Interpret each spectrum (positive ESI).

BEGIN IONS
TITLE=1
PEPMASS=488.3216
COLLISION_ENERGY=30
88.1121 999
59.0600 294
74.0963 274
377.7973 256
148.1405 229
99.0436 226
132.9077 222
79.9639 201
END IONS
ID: Fragments with one fitting formula: 99.0436 C5H7O2+, 88.1121 C5H14N+, 74.0963 C4H12N+, 59.0600 C2H7N2+. No confident formula. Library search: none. The spectrum may be mixed. RT = 942 s

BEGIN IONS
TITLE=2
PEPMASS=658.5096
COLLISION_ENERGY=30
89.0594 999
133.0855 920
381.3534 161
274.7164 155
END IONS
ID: C33H72NO11+; most likely C33H68O11 as [M+NH4]+. No structure assigned. RT = 942 s.
Chance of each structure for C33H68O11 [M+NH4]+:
  C13-Alcohol-10-ethoxylate, CCCCCCCCCCCCCOCCOCCOCCOCCOCCOCCOCCOCCOCCOCCO 26%
  none of these 74%
Fragment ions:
  133.0855 C6H13O3+
  89.0594 C4H9O2+

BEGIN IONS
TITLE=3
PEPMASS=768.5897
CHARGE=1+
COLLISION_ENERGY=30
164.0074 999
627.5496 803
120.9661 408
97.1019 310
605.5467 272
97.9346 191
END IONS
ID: The ion is C44H83NO7P+. A better scan would help confirm this. RT = 943 s

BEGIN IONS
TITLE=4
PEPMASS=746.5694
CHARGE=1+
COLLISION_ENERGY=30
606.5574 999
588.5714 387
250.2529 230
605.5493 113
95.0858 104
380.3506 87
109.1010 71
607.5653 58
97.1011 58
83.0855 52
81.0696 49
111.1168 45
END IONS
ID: Probably PE 36:1, C41H80NO8P, as [M+H]+. RT = 943 s.
Fragment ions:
  607.5653 C39H75O4+
  606.5574 C35H77NO4P+
  605.5493 C39H73O4+
  588.5714 C39H74NO2+
  380.3506 C24H46NO2+
  250.2529 C17H32N+
  111.1168 C8H15+
  109.1010 C8H13+
  97.1011 C7H13+
  95.0858 C7H11+
  83.0855 C6H11+
  81.0696 C6H9+

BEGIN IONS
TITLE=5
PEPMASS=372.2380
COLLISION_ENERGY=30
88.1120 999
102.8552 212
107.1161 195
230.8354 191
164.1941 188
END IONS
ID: Fragments with one fitting formula: 88.1120 C5H14N+. No confident formula. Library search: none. The spectrum may be mixed. RT = 942 s

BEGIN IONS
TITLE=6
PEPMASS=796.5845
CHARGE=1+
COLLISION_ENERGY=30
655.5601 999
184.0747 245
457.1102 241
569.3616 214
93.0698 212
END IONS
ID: The ion is C45H83NO8P+. A better scan would help confirm this. RT = 943 s

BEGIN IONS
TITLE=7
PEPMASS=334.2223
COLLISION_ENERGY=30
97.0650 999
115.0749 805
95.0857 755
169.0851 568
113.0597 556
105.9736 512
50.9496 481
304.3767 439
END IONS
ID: Ion formula probably C16H32NO6+. The spectrum may be mixed. RT = 943 s.
Fragment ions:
  169.0851 C9H13O3+
  115.0749 C6H11O2+
  113.0597 C6H9O2+
  97.0650 C6H9O+
  95.0857 C7H11+

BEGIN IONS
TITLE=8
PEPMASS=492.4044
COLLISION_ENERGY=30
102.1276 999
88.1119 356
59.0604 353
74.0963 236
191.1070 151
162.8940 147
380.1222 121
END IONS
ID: Ion formula probably C30H54NO4+. The spectrum may be mixed. RT = 942 s.
Fragment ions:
  191.1070 C12H15O2+

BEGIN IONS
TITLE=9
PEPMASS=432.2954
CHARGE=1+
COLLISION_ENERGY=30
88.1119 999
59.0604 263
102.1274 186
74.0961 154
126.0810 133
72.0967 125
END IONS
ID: Ion formula probably C22H42NO7+. The spectrum may be mixed. RT = 943 s.
Chance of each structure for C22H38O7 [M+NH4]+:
  Ascorbyl palmitate, CCCCCCCCCCCCCCCC(=O)OCC(O)C1OC(=O)C(O)=C1O 14%
  none of these 86%
Fragment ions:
  102.1274 C6H16N+
  88.1119 C5H14N+
  74.0961 C4H12N+

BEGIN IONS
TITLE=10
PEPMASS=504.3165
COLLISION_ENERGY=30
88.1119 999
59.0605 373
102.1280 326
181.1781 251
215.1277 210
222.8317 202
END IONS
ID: Fragments with one fitting formula: 102.1280 C6H16N+, 88.1119 C5H14N+, 59.0605 C2H7N2+. No confident formula. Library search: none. The spectrum may be mixed. RT = 942 s

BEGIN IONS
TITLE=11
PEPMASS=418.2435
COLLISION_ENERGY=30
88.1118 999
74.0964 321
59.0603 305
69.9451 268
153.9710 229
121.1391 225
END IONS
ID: Fragments with one fitting formula: 88.1118 C5H14N+, 74.0964 C4H12N+, 59.0603 C2H7N2+. No confident formula. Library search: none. The spectrum may be mixed. RT = 943 s

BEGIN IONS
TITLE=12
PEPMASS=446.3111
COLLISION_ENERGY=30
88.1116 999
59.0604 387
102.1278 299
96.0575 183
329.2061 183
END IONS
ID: Fragments with one fitting formula: 102.1278 C6H16N+, 88.1116 C5H14N+, 59.0604 C2H7N2+. No confident formula. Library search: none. The spectrum may be mixed. RT = 942 s

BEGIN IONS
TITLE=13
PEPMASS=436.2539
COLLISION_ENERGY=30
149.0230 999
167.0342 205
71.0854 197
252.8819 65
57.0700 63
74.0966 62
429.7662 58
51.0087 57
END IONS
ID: Fragments with one fitting formula: 74.0966 C4H12N+, 71.0854 C5H11+, 57.0700 C4H9+. No confident formula. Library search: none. The spectrum may be mixed. RT = 943 s

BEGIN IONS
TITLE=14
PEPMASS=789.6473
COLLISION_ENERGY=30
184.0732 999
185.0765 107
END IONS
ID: Ion formula probably C44H90N2O7P+. The spectrum may be mixed. RT = 944 s.
Fragment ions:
  184.0732 C5H15NO4P+

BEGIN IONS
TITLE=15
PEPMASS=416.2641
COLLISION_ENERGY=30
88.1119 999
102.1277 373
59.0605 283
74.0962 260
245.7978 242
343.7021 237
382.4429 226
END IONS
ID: Fragments with one fitting formula: 102.1277 C6H16N+, 88.1119 C5H14N+, 74.0962 C4H12N+, 59.0605 C2H7N2+. No confident formula. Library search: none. The spectrum may be mixed. RT = 942 s

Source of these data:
Organism or sample type: Caenorhabditis elegans
Acquired on: Thermo Orbitrap ID-X Tribrid
Method: positive mode lipidomics, C18
Genotype: osm-8(dr170) mutant
Medium: NGM plates with OP50, 51 mM NaCl
Material: whole worms (day 1 adults)
Time: day 1 adult
Sample: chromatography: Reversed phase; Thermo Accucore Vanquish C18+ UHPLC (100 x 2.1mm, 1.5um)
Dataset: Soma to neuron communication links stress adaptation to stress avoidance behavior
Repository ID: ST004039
